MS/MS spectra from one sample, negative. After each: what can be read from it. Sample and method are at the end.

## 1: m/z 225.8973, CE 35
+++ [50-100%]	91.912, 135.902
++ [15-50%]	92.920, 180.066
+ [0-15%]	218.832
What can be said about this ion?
Reads as inorganic or metal-containing ion. Estimated probability 0.80. tR 2.4 min.

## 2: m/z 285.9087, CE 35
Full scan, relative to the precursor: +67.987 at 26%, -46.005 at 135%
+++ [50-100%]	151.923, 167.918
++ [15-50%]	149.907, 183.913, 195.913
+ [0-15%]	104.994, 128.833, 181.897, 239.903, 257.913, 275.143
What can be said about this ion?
Reads as inorganic or metal-containing ion. Estimated probability 0.80. tR 2.4 min.

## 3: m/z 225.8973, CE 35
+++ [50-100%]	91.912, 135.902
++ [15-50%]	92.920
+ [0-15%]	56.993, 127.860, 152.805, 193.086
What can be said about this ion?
Reads as inorganic or metal-containing ion. Estimated probability 0.80. tR 2.3 min.

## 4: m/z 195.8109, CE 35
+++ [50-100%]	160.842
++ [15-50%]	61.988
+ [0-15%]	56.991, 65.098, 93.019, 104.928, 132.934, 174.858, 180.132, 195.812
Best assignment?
Reads as inorganic or metal-containing ion. Estimated probability 0.80. tR 2.3 min.

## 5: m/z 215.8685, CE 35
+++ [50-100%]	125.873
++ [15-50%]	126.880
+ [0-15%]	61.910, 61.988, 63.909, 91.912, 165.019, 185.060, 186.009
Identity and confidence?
Reads as inorganic or metal-containing ion. Estimated probability 0.80. tR 2.4 min.

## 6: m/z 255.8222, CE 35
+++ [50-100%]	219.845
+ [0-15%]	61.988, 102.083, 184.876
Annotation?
Reads as inorganic or metal-containing ion. This scan alone may not settle the call. Estimated probability 0.78. tR 2.4 min.

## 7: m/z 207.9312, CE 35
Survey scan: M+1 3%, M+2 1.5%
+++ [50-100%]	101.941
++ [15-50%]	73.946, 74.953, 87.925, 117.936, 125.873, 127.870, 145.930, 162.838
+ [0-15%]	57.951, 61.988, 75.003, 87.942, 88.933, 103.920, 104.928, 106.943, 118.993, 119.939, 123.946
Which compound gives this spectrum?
Reads as inorganic or metal-containing ion. Estimated probability 0.80. tR 2.4 min.

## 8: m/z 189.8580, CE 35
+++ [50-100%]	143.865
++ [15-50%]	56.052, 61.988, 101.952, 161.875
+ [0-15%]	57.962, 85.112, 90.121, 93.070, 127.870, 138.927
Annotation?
Reads as inorganic or metal-containing ion. Estimated probability 0.80. tR 2.3 min.

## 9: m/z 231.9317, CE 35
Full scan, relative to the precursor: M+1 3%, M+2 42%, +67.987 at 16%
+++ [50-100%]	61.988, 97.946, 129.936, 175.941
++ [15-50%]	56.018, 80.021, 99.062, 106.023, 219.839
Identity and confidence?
Reads as inorganic or metal-containing ion. Estimated probability 0.65. tR 2.3 min.

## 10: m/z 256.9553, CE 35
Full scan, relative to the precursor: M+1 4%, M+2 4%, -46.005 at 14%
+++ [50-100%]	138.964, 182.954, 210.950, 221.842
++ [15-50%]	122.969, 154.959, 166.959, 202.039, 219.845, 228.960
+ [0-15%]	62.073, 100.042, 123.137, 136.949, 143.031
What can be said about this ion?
Reads as inorganic or metal-containing ion. Estimated probability 0.80. tR 2.4 min.

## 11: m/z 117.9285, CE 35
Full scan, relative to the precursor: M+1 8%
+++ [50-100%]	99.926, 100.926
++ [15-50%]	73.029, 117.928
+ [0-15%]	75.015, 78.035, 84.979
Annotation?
Reads as inorganic or metal-containing ion. Estimated probability 0.80. tR 2.3 min.

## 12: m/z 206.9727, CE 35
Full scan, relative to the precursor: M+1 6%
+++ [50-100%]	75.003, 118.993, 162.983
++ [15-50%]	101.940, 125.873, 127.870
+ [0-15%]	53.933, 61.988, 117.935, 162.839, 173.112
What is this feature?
Reads as inorganic or metal-containing ion. Estimated probability 0.80. tR 2.3 min.

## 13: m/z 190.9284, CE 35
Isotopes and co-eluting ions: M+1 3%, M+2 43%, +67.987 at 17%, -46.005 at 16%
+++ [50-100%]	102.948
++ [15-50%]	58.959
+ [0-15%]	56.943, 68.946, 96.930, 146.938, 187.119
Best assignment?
Reads as inorganic or metal-containing ion. Estimated probability 0.80. tR 2.4 min.

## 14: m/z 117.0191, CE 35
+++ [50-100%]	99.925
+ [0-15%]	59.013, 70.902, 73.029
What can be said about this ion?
The ion is C4H5O4-. Some main peaks are unassigned, so the spectrum may be mixed. The spectrum may be mixed. tR 2.3 min.

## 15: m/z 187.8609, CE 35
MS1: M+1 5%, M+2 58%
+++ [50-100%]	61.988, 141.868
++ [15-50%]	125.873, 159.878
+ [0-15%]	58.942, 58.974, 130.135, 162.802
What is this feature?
Reads as inorganic or metal-containing ion. This scan alone may not settle the call. Estimated probability 0.78. tR 2.4 min.

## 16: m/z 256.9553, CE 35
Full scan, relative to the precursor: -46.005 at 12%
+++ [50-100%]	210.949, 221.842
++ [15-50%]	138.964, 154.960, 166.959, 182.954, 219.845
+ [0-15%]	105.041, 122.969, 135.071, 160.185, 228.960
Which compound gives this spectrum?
Reads as inorganic or metal-containing ion. Estimated probability 0.80. tR 2.3 min.

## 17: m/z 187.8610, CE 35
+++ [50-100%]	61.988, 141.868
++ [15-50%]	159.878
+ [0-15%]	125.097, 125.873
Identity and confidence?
Reads as inorganic or metal-containing ion. Estimated probability 0.80. tR 2.3 min.

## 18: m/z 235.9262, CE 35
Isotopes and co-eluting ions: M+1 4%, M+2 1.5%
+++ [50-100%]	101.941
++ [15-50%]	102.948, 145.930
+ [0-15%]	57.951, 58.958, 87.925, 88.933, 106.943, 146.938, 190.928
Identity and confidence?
Reads as inorganic or metal-containing ion. Estimated probability 0.80. tR 2.4 min.

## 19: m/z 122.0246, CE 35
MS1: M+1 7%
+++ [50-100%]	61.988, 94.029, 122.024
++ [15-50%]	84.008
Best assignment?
Tentative composition C6H4NO2-. This scan alone may not settle the call. Estimated probability 0.85. tR 2.4 min.
Peak formulas, by exact mass: 122.024 = precursor; 94.029 = C5H4NO- (loss of CO); 84.008 = C3H2NO2- (loss of C3H2)

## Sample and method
Sample origin: Vibrio cholerae
Instrument: Thermo Fusion Orbitrap
Material: bacterial cells
Strain: N16961 background
Method: rp neg
Sample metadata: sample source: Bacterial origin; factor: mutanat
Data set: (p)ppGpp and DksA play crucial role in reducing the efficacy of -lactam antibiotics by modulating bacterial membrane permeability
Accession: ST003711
